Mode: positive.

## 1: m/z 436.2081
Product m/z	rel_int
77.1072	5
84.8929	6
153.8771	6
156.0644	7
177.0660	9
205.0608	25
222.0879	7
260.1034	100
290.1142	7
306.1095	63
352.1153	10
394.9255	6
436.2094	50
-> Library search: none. Candidate ion formulas, none certain: C21H30N3O7+ (score 0.32, explains 67%). Observed at 5.9 min.

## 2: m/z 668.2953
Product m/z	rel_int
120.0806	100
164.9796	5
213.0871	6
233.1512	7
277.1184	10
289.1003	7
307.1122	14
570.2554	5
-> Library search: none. Candidate ion formulas, none certain: C36H43N3NaO8+ (score 0.23, explains 100%). Small ions: 120.0806 C8H10N+. Commonly read as 120.0806 (phenylalanine immonium), though other structures fit. Observed at 6.0 min.

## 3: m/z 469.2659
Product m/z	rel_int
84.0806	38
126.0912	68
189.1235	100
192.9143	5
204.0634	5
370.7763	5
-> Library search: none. Candidate ion formulas, none certain: C22H37N4O7+ (score 0.13, explains 86%). Small ions: 126.0912 C7H12NO+, 84.0806 C5H10N+. Commonly read as 84.0806 (lysine or pipecolate immonium), though other structures fit. Observed at 6.0 min.

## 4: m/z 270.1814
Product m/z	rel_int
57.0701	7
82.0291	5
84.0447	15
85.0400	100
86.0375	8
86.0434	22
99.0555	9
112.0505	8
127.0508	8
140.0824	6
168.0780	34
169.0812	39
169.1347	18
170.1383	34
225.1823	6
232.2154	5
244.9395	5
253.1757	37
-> Ion formula probably C13H24N3O3+. This scan alone may not settle the call. Observed at 6.0 min.

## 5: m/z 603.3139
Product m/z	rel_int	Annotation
86.0961	22	C5H12N+
130.0650	51	C9H8N+
143.1179	15	C7H15N2O+
144.8801	4
148.0964	12	C6H14NO3+
159.0916	70	C10H11N2+
169.0609	30	C7H9N2O3+
171.0917	6	C11H11N2+
187.0865	37	C11H11N2O+
198.0875	6	C8H12N3O3+
226.0823	48	C9H12N3O4+
227.2520	4
243.1706	20	C12H23N2O3+
244.1081	16	C13H14N3O2+
269.8618	4
286.1193	34	C15H16N3O3+
300.1925	32	C14H26N3O4+
320.3013	4
343.1403	100	C17H19N4O4+
410.8245	4
486.2705	4	C25H36N5O5+ loss of C4H7NO3
585.3049	6	C29H41N6O7+ loss of H2O
-> Ion formula probably C29H43N6O8+. Observed at 5.9 min.

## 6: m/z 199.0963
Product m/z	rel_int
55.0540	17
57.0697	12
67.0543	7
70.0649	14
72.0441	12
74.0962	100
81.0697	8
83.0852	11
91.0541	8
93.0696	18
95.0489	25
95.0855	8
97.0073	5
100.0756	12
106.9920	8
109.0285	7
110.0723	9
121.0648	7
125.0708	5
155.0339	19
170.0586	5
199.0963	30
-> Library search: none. No formula scored well. Small ions: 155.0339 C7H7O4+, 121.0648 C8H9O+, 109.0285 C6H5O2+, 95.0855 C7H11+, 95.0489 C6H7O+, 93.0696 C7H9+, 91.0541 C7H7+, 83.0852 C6H11+, 81.0697 C6H9+, 70.0649 C4H8N+, 67.0543 C5H7+, 57.0697 C4H9+, 55.0540 C4H7+. Observed at 5.9 min.

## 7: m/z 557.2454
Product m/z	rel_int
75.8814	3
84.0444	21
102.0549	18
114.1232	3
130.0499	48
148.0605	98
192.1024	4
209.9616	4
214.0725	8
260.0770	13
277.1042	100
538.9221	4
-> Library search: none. No formula scored well. Small ions: 148.0605 C5H10NO4+, 130.0499 C5H8NO3+, 102.0549 C4H8NO2+, 84.0444 C4H6NO+. Commonly read as 84.0444 (glutamate or glutamine fragment), though other structures fit. Observed at 5.8 min.

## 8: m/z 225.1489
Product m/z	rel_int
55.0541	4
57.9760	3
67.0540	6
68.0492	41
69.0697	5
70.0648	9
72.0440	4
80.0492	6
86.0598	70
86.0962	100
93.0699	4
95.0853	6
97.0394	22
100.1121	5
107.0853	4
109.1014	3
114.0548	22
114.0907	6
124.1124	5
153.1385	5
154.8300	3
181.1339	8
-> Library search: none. No formula scored well. Small ions: 153.1385 C9H17N2+, 95.0853 C7H11+, 86.0962 C5H12N+, 67.0540 C5H7+. Commonly read as 86.0962 (leucine or isoleucine immonium), though other structures fit. Observed at 5.8 min.

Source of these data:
Source: Amycolatopsis japonicum
Instrument: Orbitrap ID-X
Preparation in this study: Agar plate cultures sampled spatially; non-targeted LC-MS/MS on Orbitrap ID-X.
This injection: setting: agar plate
Dataset: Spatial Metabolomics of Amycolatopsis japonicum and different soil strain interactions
